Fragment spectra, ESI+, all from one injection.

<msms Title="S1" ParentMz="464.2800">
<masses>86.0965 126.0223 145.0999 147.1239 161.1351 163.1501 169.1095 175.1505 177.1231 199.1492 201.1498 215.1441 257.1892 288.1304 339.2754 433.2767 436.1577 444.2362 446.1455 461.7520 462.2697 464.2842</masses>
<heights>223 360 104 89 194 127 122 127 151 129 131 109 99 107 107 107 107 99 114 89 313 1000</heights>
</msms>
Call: Tentative composition C26H42NO4S+. A better scan would help confirm this. Retention 264 s.

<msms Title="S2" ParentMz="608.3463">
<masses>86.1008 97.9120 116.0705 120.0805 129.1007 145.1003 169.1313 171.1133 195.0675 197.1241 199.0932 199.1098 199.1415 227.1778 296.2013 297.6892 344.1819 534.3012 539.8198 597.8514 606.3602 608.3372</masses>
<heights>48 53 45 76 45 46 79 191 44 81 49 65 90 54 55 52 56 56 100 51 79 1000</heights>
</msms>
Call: Low-mass fragments fit 120.0805 C8H10N+, 116.0705 C5H10NO2+. Commonly read as 120.0805 (phenylalanine immonium), though other structures fit. No confident formula. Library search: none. Retention 269 s.

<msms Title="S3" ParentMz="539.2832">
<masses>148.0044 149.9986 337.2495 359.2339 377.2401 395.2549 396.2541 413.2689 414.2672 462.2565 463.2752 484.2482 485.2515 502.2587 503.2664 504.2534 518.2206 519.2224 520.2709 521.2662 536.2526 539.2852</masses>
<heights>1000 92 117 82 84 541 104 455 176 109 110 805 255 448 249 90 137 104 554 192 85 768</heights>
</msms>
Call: Tentatively Taurocholic acid, CC(CCC(=O)NCCS(=O)(=O)O)C1CCC2C3C(O)CC4CC(O)CCC4(C)C3CC(O)C12C or a related isomer (C26H45NO7S, [M+Na]+). What was isolated is the M+1 isotope of that ion. Retention 280 s.

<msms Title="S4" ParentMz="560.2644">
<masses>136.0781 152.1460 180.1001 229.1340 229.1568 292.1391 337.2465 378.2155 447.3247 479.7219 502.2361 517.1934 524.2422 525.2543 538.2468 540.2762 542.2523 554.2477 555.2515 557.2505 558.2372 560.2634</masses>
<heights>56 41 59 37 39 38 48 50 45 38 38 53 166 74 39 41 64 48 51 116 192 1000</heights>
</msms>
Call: Losses from the precursor: 2 H2O to 524.2422. No confident formula. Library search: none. Retention 287 s.

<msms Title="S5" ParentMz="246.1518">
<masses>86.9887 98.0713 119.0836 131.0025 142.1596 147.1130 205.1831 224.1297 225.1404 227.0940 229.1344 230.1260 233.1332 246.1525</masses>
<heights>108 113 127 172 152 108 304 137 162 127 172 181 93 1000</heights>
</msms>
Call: Tentative composition C12H24NO2S+. A better scan would help confirm this. Retention 298 s.

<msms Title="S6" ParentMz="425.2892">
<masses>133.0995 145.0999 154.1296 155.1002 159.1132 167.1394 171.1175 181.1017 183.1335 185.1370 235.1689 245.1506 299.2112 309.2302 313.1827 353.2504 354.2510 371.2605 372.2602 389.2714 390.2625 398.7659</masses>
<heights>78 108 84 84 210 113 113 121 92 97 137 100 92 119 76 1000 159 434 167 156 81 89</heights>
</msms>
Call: The ion is C24H41O6+. Retention 301 s.

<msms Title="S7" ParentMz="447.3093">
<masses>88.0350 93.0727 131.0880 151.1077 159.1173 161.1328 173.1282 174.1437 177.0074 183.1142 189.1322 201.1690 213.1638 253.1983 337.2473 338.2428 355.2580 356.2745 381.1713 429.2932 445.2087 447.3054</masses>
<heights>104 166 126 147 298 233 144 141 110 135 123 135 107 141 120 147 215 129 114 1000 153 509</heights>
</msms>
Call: Low-mass fragments fit 161.1328 C12H17+, 159.1173 C12H15+, 151.1077 C5H15N2O3+. No confident formula. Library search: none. Retention 302 s.

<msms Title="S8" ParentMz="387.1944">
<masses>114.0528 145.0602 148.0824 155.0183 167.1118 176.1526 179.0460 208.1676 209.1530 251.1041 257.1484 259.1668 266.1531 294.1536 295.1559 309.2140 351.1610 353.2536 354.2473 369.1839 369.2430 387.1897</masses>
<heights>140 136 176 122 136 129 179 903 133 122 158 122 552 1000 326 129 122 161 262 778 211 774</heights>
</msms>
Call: Losses from the precursor: H2O to 369.1839. Low-mass fragments fit 145.0602 C5H9N2O3+. No confident formula. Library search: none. Retention 304 s.

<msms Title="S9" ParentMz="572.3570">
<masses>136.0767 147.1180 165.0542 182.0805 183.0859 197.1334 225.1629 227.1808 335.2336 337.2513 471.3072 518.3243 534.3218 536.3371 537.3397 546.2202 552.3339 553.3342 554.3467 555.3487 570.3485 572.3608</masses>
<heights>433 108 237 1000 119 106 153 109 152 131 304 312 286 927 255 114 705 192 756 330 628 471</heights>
<annotation>"C8H10NO+" "" "C9H9O3+" "C9H12NO3+" "" "C15H17+" "C17H21+" "" "" "C24H33O+" "" "" "" "C33H46NO5+" "" "" "" "" "C33H48NO6+" "" "" "C33H50NO7+ precursor"</annotation>
</msms>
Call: Tentatively Tyr-CA, CC(CCC(=O)NC(Cc1ccc(O)cc1)C(=O)O)C1CCC2C3C(O)CC4CC(O)CCC4(C)C3CC(O)C12C or a related isomer (C33H49NO7, [M+H]+). Retention 305 s.
Structure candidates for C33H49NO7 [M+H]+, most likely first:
- Tyr-CA, CC(CCC(=O)NC(Cc1ccc(O)cc1)C(=O)O)C1CCC2C3C(O)CC4CC(O)CCC4(C)C3CC(O)C12C (0.10)
- none of these (0.90)

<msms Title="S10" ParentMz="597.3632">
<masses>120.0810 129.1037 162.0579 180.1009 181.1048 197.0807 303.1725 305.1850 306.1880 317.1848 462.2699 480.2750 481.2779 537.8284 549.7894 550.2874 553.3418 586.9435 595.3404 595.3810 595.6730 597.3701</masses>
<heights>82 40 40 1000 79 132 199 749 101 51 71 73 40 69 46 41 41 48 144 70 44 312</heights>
<annotation>"C8H10N+" "" "" "C8H12N4O+•" "" "C10H13O4+" "C20H21N3+•" "C17H25N2O3+" "" "C18H25N2O3+" "" "C29H38NO5+" "" "" "" "" "" "" "" "" "" "C33H49N4O6+ precursor"</annotation>
</msms>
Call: Tentatively Stercobilinogen, CCC1C(=O)NC(Cc2[nH]c(Cc3[nH]c(CC4NC(=O)C(C)C4CC)c(C)c3CCC(=O)O)c(CCC(=O)O)c2C)C1C (C33H48N4O6, [M+H]+). Retention 363 s.
Structure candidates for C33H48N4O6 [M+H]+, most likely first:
- Stercobilinogen, CCC1C(=O)NC(Cc2[nH]c(Cc3[nH]c(CC4NC(=O)C(C)C4CC)c(C)c3CCC(=O)O)c(CCC(=O)O)c2C)C1C (0.68)
- none of these (0.32)

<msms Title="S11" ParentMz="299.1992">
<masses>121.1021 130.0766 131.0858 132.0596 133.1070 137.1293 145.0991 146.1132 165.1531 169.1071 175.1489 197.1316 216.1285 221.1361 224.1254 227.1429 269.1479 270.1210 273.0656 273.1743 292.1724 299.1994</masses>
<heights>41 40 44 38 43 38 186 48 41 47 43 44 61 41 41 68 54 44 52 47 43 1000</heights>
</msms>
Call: The ion is C20H27O2+. A better scan would help confirm this. Retention 366 s.

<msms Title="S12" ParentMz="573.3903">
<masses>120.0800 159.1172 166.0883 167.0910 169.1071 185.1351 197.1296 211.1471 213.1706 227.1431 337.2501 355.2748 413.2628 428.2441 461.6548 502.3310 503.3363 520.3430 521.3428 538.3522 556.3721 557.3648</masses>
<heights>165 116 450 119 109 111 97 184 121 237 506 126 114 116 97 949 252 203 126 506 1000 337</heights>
<annotation>"C8H10N+" "C12H15+" "" "" "" "" "C10H17N2O2+" "" "" "C16H19O+" "C19H33N2O3+" "C23H35N2O+" "" "C25H34NO5+" "" "C33H44NO3+" "" "C33H46NO4+" "" "C33H48NO5+" "" ""</annotation>
</msms>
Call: Likely formula C33H49NO6 ([M+NH4]+, ion C33H53N2O6+). Likely class: Steroids and steroid derivatives. Retention 379 s.
Structure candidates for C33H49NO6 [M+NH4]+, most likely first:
- CCOC(=O)c1ccc(NC(=O)CCC(C)C2CCC3C4C(O)CC5CC(O)CCC5(C)C4CC(O)C23C)cc1 (0.22)
- Phe-CA, CC(CCC(=O)NC(Cc1ccccc1)C(=O)O)C1CCC2C3C(O)CC4CC(O)CCC4(C)C3CC(O)C12C (0.14)
- COC(=O)C(NC(=O)CCC(C)C1CCC2C3C(O)CC4CC(O)CCC4(C)C3CC(O)C12C)c1ccccc1 (0.08)
- CCOC(=O)c1cccc(NC(=O)CCC(C)C2CCC3C4C(O)CC5CC(O)CCC5(C)C4CC(O)C23C)c1 (0.07)
- none of these (0.49)

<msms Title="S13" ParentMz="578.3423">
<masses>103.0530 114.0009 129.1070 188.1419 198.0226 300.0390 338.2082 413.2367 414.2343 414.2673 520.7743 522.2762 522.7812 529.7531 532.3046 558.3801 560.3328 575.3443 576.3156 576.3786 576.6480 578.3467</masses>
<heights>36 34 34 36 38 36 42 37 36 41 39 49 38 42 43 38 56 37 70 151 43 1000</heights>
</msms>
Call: Tentative composition C33H49NNaO6+. This ion alone may not settle the call. Retention 381 s.

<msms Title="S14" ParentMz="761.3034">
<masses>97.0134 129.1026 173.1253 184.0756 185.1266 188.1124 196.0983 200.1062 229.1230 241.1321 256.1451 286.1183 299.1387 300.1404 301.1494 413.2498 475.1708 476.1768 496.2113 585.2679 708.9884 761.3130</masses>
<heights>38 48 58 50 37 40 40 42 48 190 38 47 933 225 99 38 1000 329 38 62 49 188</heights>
<annotation>"" "C6H13N2O+" "" "C12H10NO+" "" "" "" "C13H14NO+" "C15H17O2+" "C12H19NO4+•" "" "C15H16N3O3+" "C17H19N2O3+" "" "" "" "C23H27N2O9+" "" "" "" "" ""</annotation>
</msms>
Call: Tentative composition C39H45N4O12+. Retention 388 s.
Structure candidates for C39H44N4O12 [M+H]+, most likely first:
- Bilirubin glucuronide, C=CC1=C(C)C(=Cc2[nH]c(Cc3[nH]c(C=C4NC(=O)C(C)=C4C=C)c(C)c3CCC(=O)O)c(CCC(=O)OC3OC(C(=O)O)C(O)C(O)C3O)c2C)NC1=O (0.30)
- mono(glucosyluronic acid)bilirubin, C=CC1=C(C)C(=Cc2[nH]c(Cc3[nH]c(C=C4NC(=O)C(C)=C4C=C)c(C)c3CCC(=O)OC3OC(C(=O)O)C(O)C(O)C3O)c(CCC(=O)O)c2C)NC1=O (0.12)
- C=CC1=C(C)C(=Cc2[nH]c(Cc3[nH]c(C=C4NC(=O)C(C)=C4C=C)c(C)c3CCC(=O)O)c(CCC(=O)OC3C(O)OC(C(=O)O)C(O)C3O)c2C)NC1=O (0.08)
- none of these (0.50)

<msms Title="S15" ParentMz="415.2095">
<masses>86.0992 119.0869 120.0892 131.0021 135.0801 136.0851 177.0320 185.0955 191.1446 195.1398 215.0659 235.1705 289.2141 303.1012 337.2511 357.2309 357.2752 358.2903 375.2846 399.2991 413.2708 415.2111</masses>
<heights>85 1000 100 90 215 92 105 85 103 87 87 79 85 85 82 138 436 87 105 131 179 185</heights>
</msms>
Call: Tentative composition C24H31O6+. A better scan would help confirm this. Retention 401 s.

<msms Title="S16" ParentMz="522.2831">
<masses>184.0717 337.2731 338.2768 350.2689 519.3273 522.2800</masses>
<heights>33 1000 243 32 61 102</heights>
<annotation>"" "C21H37O3+" "" "" "" "C24H45NO9P+ precursor"</annotation>
</msms>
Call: Tentative composition C24H45NO9P+. A better scan would help confirm this. Retention 423 s.

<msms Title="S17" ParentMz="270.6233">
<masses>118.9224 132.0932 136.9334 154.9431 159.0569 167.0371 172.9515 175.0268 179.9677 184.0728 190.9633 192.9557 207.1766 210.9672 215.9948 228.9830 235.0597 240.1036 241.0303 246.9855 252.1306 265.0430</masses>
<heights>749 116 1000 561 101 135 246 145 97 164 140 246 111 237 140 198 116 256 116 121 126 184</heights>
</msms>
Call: Reads as inorganic or metal-containing ion. A better scan would help confirm this. Retention 432 s.

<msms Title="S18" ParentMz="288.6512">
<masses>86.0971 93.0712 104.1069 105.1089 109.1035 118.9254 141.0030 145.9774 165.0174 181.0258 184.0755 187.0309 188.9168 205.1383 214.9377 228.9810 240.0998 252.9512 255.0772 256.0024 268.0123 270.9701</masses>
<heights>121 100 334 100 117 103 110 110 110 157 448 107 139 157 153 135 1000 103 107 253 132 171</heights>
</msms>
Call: Low-mass fragments fit 86.0971 C5H12N+. No confident formula. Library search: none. Retention 439 s.

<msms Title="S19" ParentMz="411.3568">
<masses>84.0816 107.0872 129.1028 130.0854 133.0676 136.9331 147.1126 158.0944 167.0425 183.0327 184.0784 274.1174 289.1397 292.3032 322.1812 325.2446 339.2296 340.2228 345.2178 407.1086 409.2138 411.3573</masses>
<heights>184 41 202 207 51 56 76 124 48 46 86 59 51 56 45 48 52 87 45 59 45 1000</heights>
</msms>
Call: Likely formula C24H46N2O3 ([M+H]+, ion C24H47N2O3+). Retention 446 s.

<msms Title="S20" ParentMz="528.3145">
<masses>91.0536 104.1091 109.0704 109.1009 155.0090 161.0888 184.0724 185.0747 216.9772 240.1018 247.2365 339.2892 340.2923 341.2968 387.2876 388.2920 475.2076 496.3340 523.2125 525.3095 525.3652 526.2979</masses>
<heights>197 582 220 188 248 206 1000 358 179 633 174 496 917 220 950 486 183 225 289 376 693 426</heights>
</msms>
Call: Low-mass fragments fit 109.1009 C8H13+, 91.0536 C7H7+. Commonly read as 91.0536 (benzyl or tropylium), though other structures fit. No confident formula. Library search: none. Retention 465 s.

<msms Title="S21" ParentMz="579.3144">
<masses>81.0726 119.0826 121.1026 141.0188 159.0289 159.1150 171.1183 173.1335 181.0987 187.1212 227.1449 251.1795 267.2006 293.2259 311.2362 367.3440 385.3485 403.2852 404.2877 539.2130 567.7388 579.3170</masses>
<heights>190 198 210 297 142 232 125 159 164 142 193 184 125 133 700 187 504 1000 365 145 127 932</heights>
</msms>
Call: Low-mass fragments fit 173.1335 C13H17+, 141.0188 C6H5O4+. No confident formula. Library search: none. Retention 476 s.

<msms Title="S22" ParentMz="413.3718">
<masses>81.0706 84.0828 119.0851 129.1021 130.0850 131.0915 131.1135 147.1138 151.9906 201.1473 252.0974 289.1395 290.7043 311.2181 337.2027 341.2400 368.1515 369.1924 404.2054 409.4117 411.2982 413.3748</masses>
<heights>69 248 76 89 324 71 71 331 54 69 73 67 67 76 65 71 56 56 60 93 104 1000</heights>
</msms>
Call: Tentatively Lys-C18:0, CCCCCCCCCCCCCCCCCC(=O)NC(CCCCN)C(=O)O or a related isomer (C24H48N2O3, [M+H]+). Retention 481 s.

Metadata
Source: Mus musculus
Acquired on: maXis
Preparation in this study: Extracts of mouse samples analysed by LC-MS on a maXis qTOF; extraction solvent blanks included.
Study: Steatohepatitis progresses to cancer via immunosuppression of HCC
Keywords: HCC, NAFLD, NASH
Repository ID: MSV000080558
